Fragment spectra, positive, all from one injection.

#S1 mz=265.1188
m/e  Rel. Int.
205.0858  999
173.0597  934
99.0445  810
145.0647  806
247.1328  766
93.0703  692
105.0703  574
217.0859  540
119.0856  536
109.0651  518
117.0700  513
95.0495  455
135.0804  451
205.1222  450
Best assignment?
Ion formula probably C13H17N2O4+. tR 4.2 min.
Fragment ions: 93.0703 C7H9+; 95.0495 C6H7O+; 99.0445 C5H7O2+; 105.0703 C8H9+; 109.0651 C7H9O+; 117.0700 C9H9+; 119.0856 C9H11+; 135.0804 C9H11O+; 145.0647 C10H9O+; 173.0597 C11H9O2+ loss of C2H8N2O2; 205.0858 C12H13O3+ loss of CH4N2O

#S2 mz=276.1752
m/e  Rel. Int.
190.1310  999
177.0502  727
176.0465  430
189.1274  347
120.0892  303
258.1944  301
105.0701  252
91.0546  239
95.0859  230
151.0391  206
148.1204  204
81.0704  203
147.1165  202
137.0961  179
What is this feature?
Ion formula probably C20H22N+. This scan alone may not settle the call. tR 4.2 min.

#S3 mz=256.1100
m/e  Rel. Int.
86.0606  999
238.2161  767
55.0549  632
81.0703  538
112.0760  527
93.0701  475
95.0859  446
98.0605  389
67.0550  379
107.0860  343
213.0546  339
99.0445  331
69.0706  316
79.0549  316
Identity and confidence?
Ion formula probably C13H19ClNO2+. The call may need more than this one scan. tR 4.2 min.
Chance of each structure for C13H18ClNO2 [M+H]+: Radafaxine, CC1NC(C)(C)COC1(O)c1cccc(Cl)c1 0.14; hydroxybupropion, CC(NC(C)(C)CO)C(=O)c1cccc(Cl)c1 0.03; something else 0.83
Fragment ions: 55.0549 C4H7+; 67.0550 C5H7+; 69.0706 C5H9+; 79.0549 C6H7+; 81.0703 C6H9+; 86.0606 C4H8NO+; 93.0701 C7H9+; 95.0859 C7H11+; 98.0605 C5H8NO+; 99.0445 C5H7O2+; 107.0860 C8H11+; 112.0760 C6H10NO+; 213.0546 C10H12ClNO2+•

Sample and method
Source given for the study: chemicals
Acquired on: Q Exactive Plus
Preparation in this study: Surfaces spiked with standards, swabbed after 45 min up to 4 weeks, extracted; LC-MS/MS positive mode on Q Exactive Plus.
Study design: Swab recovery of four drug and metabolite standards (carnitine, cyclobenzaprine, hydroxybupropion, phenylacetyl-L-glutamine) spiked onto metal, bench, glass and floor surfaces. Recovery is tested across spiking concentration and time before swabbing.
Sample: time: 45 min; material: carnitine; setting: Bench surface; dose: 0.1 uM
Study: Swabbing Project Massive Documents data
Accession: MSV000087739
